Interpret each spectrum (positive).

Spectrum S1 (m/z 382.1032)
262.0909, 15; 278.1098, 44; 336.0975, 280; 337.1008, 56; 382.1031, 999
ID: Mass differences fit CH2O2 to 336.0975. Candidate ion formulas, none certain: C20H17FN3O2S+, score 0.09. Retention time: 7.8 min.

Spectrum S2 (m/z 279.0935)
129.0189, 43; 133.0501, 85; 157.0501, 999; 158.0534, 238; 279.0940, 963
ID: Best ion formula, uncertain: C18H16OP+. Some main peaks are unassigned, so the spectrum may be mixed. Retention time: 7.8 min.

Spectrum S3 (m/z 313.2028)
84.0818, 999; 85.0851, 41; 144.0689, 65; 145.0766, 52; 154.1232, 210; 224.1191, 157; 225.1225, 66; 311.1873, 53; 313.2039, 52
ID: Low-mass fragments fit 154.1232 C9H16NO+, 145.0766 C9H9N2+. Retention time: 7.8 min.

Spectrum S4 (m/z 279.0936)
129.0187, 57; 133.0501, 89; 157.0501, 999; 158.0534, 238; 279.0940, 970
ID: Best ion formula, uncertain: C18H16OP+. Some main peaks are unassigned, so the spectrum may be mixed. Retention time: 7.5 min.

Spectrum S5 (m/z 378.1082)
58.8954, 5; 82.0299, 5 [C4H4NO+]; 86.8703, 7; 88.0225, 31 [C3H6NS+]; 92.0491, 8 [C6H6N+]; 100.1130, 47; 116.0171, 8 [C4H6NOS+]; 263.0989, 112 [C17H12FN2+]; 264.1025, 10; 279.0933, 7; 316.1249, 40; 324.0765, 6; 329.7696, 6; 333.0873, 13 [C20H14FN2S+ (CH3NO lost)]; 350.1129, 103 [C20H17FN3S+ (CO lost)]; 351.1164, 10; 360.0976, 77 [C21H15FN3S+ (H2O lost)]; 361.1018, 13; 378.1083, 999 [C21H17FN3OS+ (precursor)]
ID: Best ion formula, uncertain: C21H17FN3OS+. Retention time: 7.8 min.

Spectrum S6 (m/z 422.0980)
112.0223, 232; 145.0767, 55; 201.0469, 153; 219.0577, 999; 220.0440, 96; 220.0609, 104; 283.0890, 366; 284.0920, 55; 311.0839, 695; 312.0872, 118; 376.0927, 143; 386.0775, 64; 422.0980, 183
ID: Mass differences fit CH2O2 to 376.0927. Low-mass fragments fit 145.0767 C9H9N2+. Retention time: 7.5 min.

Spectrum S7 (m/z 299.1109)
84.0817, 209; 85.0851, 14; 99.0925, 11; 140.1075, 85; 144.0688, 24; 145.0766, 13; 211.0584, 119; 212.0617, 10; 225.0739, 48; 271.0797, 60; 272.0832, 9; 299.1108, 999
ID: Mass differences fit C2H4 to 271.0797. Low-mass fragments fit 145.0766 C9H9N2+, 140.1075 C8H14NO+, 99.0925 C5H11N2+. Retention time: 7.5 min.

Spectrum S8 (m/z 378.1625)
278.1099, 12 [C17H13FN3+]; 332.1569, 279 [C21H19FN3+ (CH2O2 lost)]; 333.1602, 60; 378.1624, 999 [C22H21FN3O2+ (precursor)]
ID: Best ion formula, uncertain: C22H21FN3O2+. Retention time: 7.9 min.

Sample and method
Organism: Homo sapiens
Instrument: Q Exactive
This injection: material: cultured cells
Data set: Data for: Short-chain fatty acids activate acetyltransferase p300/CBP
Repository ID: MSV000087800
